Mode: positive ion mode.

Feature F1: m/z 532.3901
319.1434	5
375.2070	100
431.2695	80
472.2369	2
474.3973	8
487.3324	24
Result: Ranked ion formulas (unconfirmed): C32H55NO3P+ (72% of fragment height). Mass differences fit C2H7N to 487.3324. tR 11.4 min.

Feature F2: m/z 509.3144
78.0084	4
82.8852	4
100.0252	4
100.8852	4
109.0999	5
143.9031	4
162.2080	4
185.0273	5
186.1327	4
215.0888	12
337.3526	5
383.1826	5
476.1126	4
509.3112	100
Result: Composition C30H47NaO3P+; not identified further. This ion alone may not settle the call. tR 11.5 min.

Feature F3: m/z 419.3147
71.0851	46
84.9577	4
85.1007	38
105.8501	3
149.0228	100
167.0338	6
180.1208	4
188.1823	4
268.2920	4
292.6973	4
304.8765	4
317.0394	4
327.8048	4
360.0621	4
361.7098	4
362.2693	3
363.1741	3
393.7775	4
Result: Likely Diisononyl phthalate, CC(C)CCCCCCOC(=O)c1ccccc1C(=O)OCCCCCCC(C)C or a close isomer (C26H42O4, [M+H]+). A better scan would help confirm this. tR 11.5 min.
Structure candidates for C26H42O4 [M+H]+, most likely first: Diisononyl phthalate, CC(C)CCCCCCOC(=O)c1ccccc1C(=O)OCCCCCCC(C)C 0.41; Maxacalcitol, C=C1C(=CC=C2CCCC3(C)C2CCC3C(C)OCCC(C)(C)O)CC(O)CC1O 0.07; Bis(3,5,5-trimethylhexyl) phthalate, CC(CCOC(=O)c1ccccc1C(=O)OCCC(C)CC(C)(C)C)CC(C)(C)C 0.05; Dinonyl phthalate, CCCCCCCCCOC(=O)c1ccccc1C(=O)OCCCCCCCCC 0.05; 2-(16-methylheptadecoxycarbonyl)benzoic acid, CC(C)CCCCCCCCCCCCCCCOC(=O)c1ccccc1C(=O)O 0.03; something else 0.39
Peak formulas, by exact mass: 71.0851 C5H11+; 85.1007 C6H13+; 149.0228 C8H5O3+; 167.0338 C8H7O4+

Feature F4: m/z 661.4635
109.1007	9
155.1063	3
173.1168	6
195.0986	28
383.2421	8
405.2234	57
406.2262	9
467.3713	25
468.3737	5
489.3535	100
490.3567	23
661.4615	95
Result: Best ion formula, uncertain: C37H66NaO8+. tR 11.7 min.
Peak formulas, by exact mass: 109.1007 C8H13+; 173.1168 C9H17O3+; 195.0986 C9H16NaO3+; 383.2421 C21H35O6+; 405.2234 C21H34NaO6+; 467.3713 C28H51O5+; 489.3535 C28H50NaO5+; 661.4615 C37H66NaO8+ precursor

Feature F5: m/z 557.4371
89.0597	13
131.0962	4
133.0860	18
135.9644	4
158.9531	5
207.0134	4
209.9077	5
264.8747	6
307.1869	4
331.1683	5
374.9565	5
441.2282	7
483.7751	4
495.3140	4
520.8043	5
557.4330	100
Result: Fragments with one fitting formula: 133.0860 C6H13O3+, 89.0597 C4H9O2+. Possible markers: 133.0860 (polyethylene glycol unit), 89.0597 (polyethylene glycol unit). tR 11.7 min.

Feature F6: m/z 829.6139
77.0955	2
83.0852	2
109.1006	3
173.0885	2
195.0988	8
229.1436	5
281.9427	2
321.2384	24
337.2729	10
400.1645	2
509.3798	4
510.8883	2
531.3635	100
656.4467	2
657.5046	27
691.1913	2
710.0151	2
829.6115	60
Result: Best ion formula, uncertain: C48H86NaO9+. tR 11.8 min.
Peak formulas, by exact mass: 195.0988 C9H16NaO3+; 229.1436 C12H21O4+; 321.2384 C18H34NaO3+; 337.2729 C21H37O3+; 531.3635 C30H52NaO6+; 829.6115 C48H86NaO9+ precursor

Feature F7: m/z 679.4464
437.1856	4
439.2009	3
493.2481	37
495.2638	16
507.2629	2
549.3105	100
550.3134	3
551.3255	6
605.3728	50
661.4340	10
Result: Ranked ion formulas (unconfirmed): C42H64O5P+ (91% of fragment height). tR 12.1 min.

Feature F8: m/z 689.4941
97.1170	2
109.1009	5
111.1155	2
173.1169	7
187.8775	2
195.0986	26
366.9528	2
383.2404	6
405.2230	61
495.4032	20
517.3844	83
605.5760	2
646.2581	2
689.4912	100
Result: Best ion formula, uncertain: C39H70NaO8+. tR 12.2 min.
Peak formulas, by exact mass: 109.1009 C8H13+; 173.1169 C9H17O3+; 195.0986 C9H16NaO3+; 405.2230 C21H34NaO6+; 495.4032 C30H55O5+; 517.3844 C30H54NaO5+; 689.4912 C39H70NaO8+ precursor

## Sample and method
Source given for the study: environmental samples
Acquired on: LTQ Orbitrap Elite
Material: sea spray aerosol on filter
Project: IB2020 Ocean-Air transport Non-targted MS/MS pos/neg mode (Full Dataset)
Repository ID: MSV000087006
